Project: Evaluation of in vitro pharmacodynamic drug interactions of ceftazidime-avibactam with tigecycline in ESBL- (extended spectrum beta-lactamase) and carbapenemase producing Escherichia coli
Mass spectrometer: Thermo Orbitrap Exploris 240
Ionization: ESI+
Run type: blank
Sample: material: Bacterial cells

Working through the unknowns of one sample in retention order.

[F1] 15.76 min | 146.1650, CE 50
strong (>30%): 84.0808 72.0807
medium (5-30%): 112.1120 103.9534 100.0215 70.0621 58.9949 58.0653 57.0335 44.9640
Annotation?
Composition C7H20N3+; not identified further. This scan alone may not settle the call.

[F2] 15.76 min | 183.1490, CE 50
strong (>30%): 84.0811 [C5H10N+ (loss of C5H9NO)] 74.0361 72.0807 [C4H10N+] 70.0649 [C4H8N+]
Best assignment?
C10H19N2O+; most likely C10H18N2O as [M+H]+. No structure assigned. (p = 0.88) The spectrum may be mixed.

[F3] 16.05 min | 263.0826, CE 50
strong (>30%): 228.4174 70.0650 [C4H8N+]
medium (5-30%): 242.8979 112.4162 97.7544 88.2648 66.5600
What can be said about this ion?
Best ion formula, uncertain: C8H20KN2O3S+. Another ion of the same compound would help confirm this. (p = 0.84) The spectrum may be mixed.
